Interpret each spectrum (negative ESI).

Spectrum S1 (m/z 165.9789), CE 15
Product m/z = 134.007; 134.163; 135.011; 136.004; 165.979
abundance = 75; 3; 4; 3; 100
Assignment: [M-H]- of C7H5NS2; probably 2-Mercaptobenzothiazole, Sc1nc2ccccc2s1 or a near isomer. Likely class: Benzothiazoles. Confidence 0.75. RT = 6.3 min.
Candidates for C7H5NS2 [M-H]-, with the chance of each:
- 2-Mercaptobenzothiazole, Sc1nc2ccccc2s1 (0.43)
- 1,2-benzodithiol-3-imine, N=c1ssc2ccccc12 (0.06)
- not listed (0.51)
Fragment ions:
- m/z 165.979 C7H4NS2- precursor
- m/z 134.007 C7H4NS-

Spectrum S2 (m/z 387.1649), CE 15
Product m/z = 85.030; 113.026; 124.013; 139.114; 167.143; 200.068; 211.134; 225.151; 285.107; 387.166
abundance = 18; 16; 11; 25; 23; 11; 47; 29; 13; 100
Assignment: Ion formula probably C18H27O9-. Confidence 0.60. RT = 6.4 min.
Fragment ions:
- m/z 387.166 C18H27O9- precursor
- m/z 225.151 C13H21O3-
- m/z 211.134 C12H19O3-
- m/z 167.143 C11H19O-
- m/z 139.114 C9H15O-
- m/z 85.030 C4H5O2-

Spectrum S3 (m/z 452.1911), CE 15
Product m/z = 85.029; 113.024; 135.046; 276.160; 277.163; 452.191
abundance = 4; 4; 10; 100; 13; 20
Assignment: Ion C22H30NO9-, likely [M-H]- of C22H31NO9; structure open. Confidence 0.88. RT = 6.0 min.
Candidates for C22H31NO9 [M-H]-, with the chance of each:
- O=C(O)C1OC(Oc2cc(CCCCC(=O)N3CCCCC3)ccc2O)C(O)C(O)C1O (in silico) (0.07)
- O=C(O)C1OC(Oc2ccc(CCCCC(=O)N3CCCCC3)cc2O)C(O)C(O)C1O (in silico) (0.07)
- not listed (0.86)
Fragment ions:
- m/z 452.191 C22H30NO9- precursor
- m/z 276.160 C16H22NO3-
- m/z 135.046 C8H7O2-
- m/z 113.024 C5H5O3-

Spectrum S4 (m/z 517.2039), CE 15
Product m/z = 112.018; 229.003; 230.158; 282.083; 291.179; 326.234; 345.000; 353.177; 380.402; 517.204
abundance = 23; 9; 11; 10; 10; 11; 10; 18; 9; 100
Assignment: Ion formula probably C25H34NaO10-. This ion alone may not settle the call. RT = 6.1 min

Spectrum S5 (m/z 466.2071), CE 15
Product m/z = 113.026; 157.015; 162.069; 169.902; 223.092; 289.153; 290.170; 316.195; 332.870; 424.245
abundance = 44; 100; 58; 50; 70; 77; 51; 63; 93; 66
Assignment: The ion is C23H32NO9-. This scan alone may not settle the call. RT = 6.2 min

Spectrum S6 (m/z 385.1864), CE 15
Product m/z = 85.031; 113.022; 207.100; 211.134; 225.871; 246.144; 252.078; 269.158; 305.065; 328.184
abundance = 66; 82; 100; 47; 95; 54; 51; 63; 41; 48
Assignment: Ion formula probably C19H29O8-. This ion alone may not settle the call. Much of the strong signal is not assigned to this ion. The spectrum may be mixed. RT = 5.9 min

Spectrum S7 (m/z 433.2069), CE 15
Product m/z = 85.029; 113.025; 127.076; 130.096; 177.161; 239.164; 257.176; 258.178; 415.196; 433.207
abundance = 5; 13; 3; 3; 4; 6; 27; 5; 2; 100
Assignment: Ion formula probably C20H33O10-. Confidence 0.81. RT = 6.4 min.
Fragment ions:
- m/z 433.207 C20H33O10- precursor
- m/z 415.196 C20H31O9-
- m/z 257.176 C14H25O4-
- m/z 239.164 C14H23O3-
- m/z 127.076 C7H11O2-
- m/z 113.025 C5H5O3-
- m/z 85.029 C4H5O2-

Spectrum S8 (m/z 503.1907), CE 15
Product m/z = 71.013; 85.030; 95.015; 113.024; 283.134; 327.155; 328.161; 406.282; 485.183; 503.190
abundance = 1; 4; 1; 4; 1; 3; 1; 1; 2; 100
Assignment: Ion formula probably C26H31O10-. This scan alone may not settle the call. Confidence 0.79. RT = 6.1 min.
Fragment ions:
- m/z 503.190 C26H31O10- precursor
- m/z 485.183 C26H29O9-
- m/z 283.134 C18H19O3-
- m/z 113.024 C5H5O3-
- m/z 95.015 C5H3O2-
- m/z 85.030 C4H5O2-
- m/z 71.013 C3H3O2-

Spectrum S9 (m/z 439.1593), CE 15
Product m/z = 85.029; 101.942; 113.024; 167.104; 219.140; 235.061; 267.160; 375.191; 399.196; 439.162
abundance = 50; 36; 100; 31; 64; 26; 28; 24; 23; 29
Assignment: Ion formula probably C21H27O10-. RT = 6.1 min

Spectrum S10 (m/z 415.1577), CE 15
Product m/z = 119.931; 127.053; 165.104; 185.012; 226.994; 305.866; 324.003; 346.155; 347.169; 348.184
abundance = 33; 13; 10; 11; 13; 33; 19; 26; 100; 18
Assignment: Ion formula probably C17H28NaO10-. This ion alone may not settle the call. Much of the strong signal is not assigned to this ion. RT = 5.9 min

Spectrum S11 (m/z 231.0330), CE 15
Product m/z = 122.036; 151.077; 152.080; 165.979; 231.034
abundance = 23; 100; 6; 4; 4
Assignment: Ion formula probably C9H11O5S-. This ion alone may not settle the call. Confidence 0.79. RT = 6.3 min.
Fragment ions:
- m/z 231.034 C9H11O5S- precursor
- m/z 151.077 C9H11O2-

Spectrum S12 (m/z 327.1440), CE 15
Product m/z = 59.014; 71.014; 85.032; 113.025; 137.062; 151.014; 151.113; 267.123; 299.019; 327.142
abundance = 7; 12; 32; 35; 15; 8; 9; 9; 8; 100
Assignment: Ion formula probably C16H23O7-. Confidence 0.82. RT = 6.3 min.
Fragment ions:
- m/z 327.142 C16H23O7- precursor
- m/z 267.123 C14H19O5-
- m/z 151.113 C10H15O-
- m/z 137.062 C8H9O2-
- m/z 113.025 C5H5O3-
- m/z 71.014 C3H3O2-
- m/z 59.014 C2H3O2-

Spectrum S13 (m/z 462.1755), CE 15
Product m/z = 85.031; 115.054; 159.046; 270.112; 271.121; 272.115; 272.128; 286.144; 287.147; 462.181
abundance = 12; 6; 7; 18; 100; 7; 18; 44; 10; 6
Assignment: Ion formula probably C23H28NO9-. Confidence 0.59. RT = 6.3 min.
Fragment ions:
- m/z 462.181 C23H28NO9- precursor
- m/z 286.144 C17H20NO3-
- m/z 272.128 C16H18NO3-
- m/z 272.115 C12H18NO6-
- m/z 270.112 C16H16NO3-
- m/z 159.046 C10H7O2-

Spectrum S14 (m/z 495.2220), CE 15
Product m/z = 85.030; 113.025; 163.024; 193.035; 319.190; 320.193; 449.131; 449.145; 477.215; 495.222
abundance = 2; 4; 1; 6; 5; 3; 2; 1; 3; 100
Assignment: Ion formula probably C25H35O10-. Confidence 0.60. RT = 6.0 min.
Fragment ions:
- m/z 495.222 C25H35O10- precursor
- m/z 477.215 C25H33O9-
- m/z 319.190 C19H27O4-
- m/z 193.035 C6H9O7-
- m/z 163.024 C5H7O6-
- m/z 113.025 C5H5O3-
- m/z 85.030 C4H5O2-

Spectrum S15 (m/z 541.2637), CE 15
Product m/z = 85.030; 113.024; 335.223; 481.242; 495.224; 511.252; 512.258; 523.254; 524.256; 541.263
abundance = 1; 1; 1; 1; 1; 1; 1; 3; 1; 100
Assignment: Ion formula probably C27H41O11-. This scan alone may not settle the call. Confidence 0.76. RT = 6.0 min.
Fragment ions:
- m/z 541.263 C27H41O11- precursor
- m/z 523.254 C27H39O10-
- m/z 511.252 C26H39O10-
- m/z 495.224 C25H35O10-
- m/z 481.242 C25H37O9-
- m/z 335.223 C20H31O4-
- m/z 113.024 C5H5O3-
- m/z 85.030 C4H5O2-

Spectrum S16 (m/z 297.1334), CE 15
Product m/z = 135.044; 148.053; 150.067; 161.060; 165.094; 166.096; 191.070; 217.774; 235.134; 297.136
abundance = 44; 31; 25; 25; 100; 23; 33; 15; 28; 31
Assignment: Ion formula probably C15H21O6-. Confidence 0.82. RT = 6.1 min.
Fragment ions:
- m/z 297.136 C15H21O6- precursor
- m/z 235.134 C14H19O3-
- m/z 191.070 C11H11O3-
- m/z 165.094 C10H13O2-
- m/z 161.060 C10H9O2-

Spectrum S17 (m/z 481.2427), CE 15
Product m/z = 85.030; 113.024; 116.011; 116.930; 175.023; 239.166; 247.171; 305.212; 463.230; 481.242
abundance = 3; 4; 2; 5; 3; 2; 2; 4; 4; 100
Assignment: Ion formula probably C25H37O9-. Confidence 0.67. RT = 6.5 min.
Fragment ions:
- m/z 481.242 C25H37O9- precursor
- m/z 463.230 C25H35O8-
- m/z 305.212 C19H29O3-
- m/z 247.171 C16H23O2-
- m/z 239.166 C14H23O3-
- m/z 113.024 C5H5O3-
- m/z 85.030 C4H5O2-

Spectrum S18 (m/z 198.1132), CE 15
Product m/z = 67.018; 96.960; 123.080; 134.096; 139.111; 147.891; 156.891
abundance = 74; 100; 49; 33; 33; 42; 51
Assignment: Ion formula probably C10H16NO3-. This scan alone may not settle the call. Much of the strong signal is not assigned to this ion. RT = 5.9 min

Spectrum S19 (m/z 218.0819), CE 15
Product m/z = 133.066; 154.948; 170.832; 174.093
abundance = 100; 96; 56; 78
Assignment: Ion C12H12NO3-, likely [M-H]- of C12H13NO3; structure open. Confidence 0.78. RT = 6.3 min.
Fragment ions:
- m/z 174.093 C11H12NO-
- m/z 133.066 C9H9O-

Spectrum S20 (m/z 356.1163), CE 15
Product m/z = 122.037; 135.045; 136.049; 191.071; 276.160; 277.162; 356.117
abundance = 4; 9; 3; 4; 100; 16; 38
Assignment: Ion C16H22NO6S-, likely [M-H]- of C16H23NO6S; structure open. Confidence 0.82. RT = 6.4 min.
Candidates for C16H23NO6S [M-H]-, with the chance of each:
- Desmethyltetrahydropiperine sulfate, O=C(CCCCc1ccc(O)c(OS(=O)(=O)O)c1)N1CCCCC1 (0.46)
- not listed (0.54)
Fragment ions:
- m/z 356.117 C16H22NO6S- precursor
- m/z 276.160 C16H22NO3-
- m/z 135.045 C8H7O2-

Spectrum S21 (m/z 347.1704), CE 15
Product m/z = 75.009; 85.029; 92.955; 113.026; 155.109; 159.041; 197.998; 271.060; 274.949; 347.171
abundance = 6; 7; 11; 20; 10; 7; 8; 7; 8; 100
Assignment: Ion formula probably C16H27O8-. RT = 5.8 min

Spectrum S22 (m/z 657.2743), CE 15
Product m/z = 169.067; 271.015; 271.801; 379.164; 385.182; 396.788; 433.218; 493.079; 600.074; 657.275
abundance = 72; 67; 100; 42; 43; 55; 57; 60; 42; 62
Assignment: The ion is C31H45O15-. This scan alone may not settle the call. Much of the strong signal is not assigned to this ion. RT = 5.9 min

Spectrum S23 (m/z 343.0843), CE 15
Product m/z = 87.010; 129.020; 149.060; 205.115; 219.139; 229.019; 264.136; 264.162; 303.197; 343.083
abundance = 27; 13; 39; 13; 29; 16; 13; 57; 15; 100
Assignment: Ion C15H19O7S-, likely [M-H]- of C15H20O7S; structure open. This scan alone may not settle the call. Confidence 0.89. RT = 6.0 min.
Candidates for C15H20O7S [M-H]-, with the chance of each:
- gamma-CEHC sulfate, Cc1c(OS(=O)(=O)O)cc2c(c1C)OC(C)(CCC(=O)O)CC2 (0.43)
- not listed (0.57)
Fragment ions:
- m/z 343.083 C15H19O7S- precursor
- m/z 229.019 C9H9O5S-
- m/z 219.139 C14H19O2-
- m/z 149.060 C9H9O2-
- m/z 129.020 C5H5O4-
- m/z 87.010 C3H3O3-

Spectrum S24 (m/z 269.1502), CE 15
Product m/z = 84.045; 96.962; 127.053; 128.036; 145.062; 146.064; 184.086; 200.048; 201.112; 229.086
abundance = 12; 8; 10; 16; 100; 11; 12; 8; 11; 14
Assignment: Ion C13H21N2O4-, likely [M-H]- of C13H22N2O4; structure open. Likely class: Carboxylic acids and derivatives. This scan alone may not settle the call. Confidence 0.90. RT = 5.9 min.
Fragment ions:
- m/z 201.112 C10H17O4-
- m/z 145.062 C5H9N2O3-
- m/z 128.036 C5H6NO3-
- m/z 84.045 C4H6NO-

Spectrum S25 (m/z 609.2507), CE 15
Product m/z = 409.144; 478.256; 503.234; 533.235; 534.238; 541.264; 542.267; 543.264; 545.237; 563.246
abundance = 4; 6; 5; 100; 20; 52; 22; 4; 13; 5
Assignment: Ion formula probably C28H42NaO13-. This ion alone may not settle the call. Confidence 0.75. RT = 6.1 min.
Fragment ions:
- m/z 563.246 C27H40NaO11-
- m/z 545.237 C27H38NaO10-
- m/z 503.234 C27H35O9-

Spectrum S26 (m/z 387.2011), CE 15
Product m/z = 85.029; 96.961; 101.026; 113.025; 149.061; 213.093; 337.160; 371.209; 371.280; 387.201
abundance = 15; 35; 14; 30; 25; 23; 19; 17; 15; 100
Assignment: Ion formula probably C19H31O8-. This scan alone may not settle the call. RT = 6.2 min

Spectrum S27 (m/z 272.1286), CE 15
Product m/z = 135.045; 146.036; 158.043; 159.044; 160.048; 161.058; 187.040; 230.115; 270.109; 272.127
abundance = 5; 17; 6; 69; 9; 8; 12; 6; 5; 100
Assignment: Ion formula probably C16H18NO3-. This scan alone may not settle the call. RT = 6.5 min

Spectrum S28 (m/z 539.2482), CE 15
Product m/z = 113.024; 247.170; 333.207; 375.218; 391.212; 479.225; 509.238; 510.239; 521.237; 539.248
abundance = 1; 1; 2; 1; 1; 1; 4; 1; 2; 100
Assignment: Candidate ion formulas, none certain: C22H39N2O13- 0.16. Neutral losses: H2O to 521.237, CH2O to 509.238, C2H4O2 to 479.225. RT = 6.2 min

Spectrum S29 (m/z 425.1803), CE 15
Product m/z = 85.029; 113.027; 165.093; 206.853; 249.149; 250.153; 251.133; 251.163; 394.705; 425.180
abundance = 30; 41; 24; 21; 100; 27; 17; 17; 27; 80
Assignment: Ion formula probably C21H29O9-. This scan alone may not settle the call. RT = 6.3 min

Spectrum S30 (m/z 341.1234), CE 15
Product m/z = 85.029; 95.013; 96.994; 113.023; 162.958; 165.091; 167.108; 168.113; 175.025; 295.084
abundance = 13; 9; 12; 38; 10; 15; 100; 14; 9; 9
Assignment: Ion formula probably C16H21O8-. Confidence 0.81. RT = 6.4 min.
Fragment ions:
- m/z 295.084 C14H15O7-
- m/z 175.025 C6H7O6-
- m/z 167.108 C10H15O2-
- m/z 165.091 C10H13O2-
- m/z 113.023 C5H5O3-
- m/z 96.994 C4HO3-
- m/z 95.013 C5H3O2-
- m/z 85.029 C4H5O2-

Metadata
MS platform: Waters SYNAPT G2-S
